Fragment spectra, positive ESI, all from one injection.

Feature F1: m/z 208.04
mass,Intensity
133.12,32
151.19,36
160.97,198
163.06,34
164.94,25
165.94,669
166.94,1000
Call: Likely inorganic or metal-containing ion. RT 20.0 min.

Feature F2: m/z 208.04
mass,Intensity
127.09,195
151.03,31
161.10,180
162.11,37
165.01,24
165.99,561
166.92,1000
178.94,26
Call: Likely inorganic or metal-containing ion. A better scan would help confirm this. RT 20.1 min.

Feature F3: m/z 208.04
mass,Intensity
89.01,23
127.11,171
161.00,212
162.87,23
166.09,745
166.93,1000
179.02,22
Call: Likely inorganic or metal-containing ion. A better scan would help confirm this. RT 20.1 min.

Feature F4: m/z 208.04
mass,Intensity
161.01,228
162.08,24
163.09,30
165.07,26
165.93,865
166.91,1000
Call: Likely inorganic or metal-containing ion. A better scan would help confirm this. RT 20.1 min.

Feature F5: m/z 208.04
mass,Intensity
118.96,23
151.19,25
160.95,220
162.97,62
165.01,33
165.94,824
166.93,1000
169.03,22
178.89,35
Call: Likely inorganic or metal-containing ion. RT 20.1 min.

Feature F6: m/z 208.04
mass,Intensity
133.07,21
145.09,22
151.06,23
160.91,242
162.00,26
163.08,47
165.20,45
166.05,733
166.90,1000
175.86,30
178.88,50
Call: Likely inorganic or metal-containing ion. A better scan would help confirm this. RT 20.2 min.

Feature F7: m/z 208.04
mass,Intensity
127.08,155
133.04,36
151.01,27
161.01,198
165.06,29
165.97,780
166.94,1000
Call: Likely inorganic or metal-containing ion. A better scan would help confirm this. RT 20.2 min.

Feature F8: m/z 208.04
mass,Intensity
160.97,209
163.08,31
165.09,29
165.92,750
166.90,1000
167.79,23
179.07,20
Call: Likely inorganic or metal-containing ion. RT 20.2 min.

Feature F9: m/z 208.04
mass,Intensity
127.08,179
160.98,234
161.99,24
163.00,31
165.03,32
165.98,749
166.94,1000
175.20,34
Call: Likely inorganic or metal-containing ion. A better scan would help confirm this. RT 20.2 min.

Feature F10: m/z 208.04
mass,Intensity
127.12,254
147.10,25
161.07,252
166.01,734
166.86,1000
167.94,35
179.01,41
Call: Likely inorganic or metal-containing ion. A better scan would help confirm this. RT 20.2 min.

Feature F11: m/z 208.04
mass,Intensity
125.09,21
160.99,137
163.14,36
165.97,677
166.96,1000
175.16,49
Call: Likely inorganic or metal-containing ion. RT 20.2 min.

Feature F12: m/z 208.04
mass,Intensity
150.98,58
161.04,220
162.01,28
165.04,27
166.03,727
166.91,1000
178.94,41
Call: Likely inorganic or metal-containing ion. A better scan would help confirm this. RT 20.3 min.

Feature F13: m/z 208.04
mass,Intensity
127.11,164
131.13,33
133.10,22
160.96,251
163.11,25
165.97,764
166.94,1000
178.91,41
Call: Likely inorganic or metal-containing ion. A better scan would help confirm this. RT 20.3 min.

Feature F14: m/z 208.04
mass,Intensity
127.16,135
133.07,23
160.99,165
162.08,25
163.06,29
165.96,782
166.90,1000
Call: Likely inorganic or metal-containing ion. RT 20.3 min.

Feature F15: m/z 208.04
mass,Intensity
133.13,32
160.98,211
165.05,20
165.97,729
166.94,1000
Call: Likely inorganic or metal-containing ion. RT 20.3 min.

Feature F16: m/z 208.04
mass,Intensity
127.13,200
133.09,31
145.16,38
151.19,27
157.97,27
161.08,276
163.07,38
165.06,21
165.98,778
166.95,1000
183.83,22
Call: Likely inorganic or metal-containing ion. RT 20.3 min.

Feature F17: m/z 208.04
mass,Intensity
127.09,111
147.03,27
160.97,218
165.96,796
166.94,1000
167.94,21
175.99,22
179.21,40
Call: Likely inorganic or metal-containing ion. RT 20.4 min.

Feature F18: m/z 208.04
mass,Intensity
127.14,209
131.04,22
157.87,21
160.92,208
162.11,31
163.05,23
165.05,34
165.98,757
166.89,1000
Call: Likely inorganic or metal-containing ion. A better scan would help confirm this. RT 20.4 min.

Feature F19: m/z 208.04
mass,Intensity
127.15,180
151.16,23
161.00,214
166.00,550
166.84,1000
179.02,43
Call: Likely inorganic or metal-containing ion. A better scan would help confirm this. RT 20.4 min.

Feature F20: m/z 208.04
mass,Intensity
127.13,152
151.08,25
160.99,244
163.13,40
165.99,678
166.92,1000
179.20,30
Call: Likely inorganic or metal-containing ion. RT 20.4 min.

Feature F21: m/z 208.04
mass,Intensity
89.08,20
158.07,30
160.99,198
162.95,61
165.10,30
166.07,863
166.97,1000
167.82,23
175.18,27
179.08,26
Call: Likely inorganic or metal-containing ion. A better scan would help confirm this. RT 20.4 min.

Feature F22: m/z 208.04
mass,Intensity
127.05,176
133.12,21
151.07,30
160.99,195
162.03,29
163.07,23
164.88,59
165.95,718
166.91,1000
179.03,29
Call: Likely inorganic or metal-containing ion. RT 20.5 min.

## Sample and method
Organism or sample type: Thalassiosira pseudonana
Instrument: Thermo Scientific LTQ FT Ultra
Preparation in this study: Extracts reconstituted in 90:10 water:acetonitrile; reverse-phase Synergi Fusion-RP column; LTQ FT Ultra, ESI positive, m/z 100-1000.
This injection: method: reverse phase LC, LTQ FT Ultra, ESI positive; extract: 90:10 water:acetonitrile
Project: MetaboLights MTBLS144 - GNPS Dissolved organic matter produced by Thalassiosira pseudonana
Tags: Thalassiosira pseudonana
MassIVE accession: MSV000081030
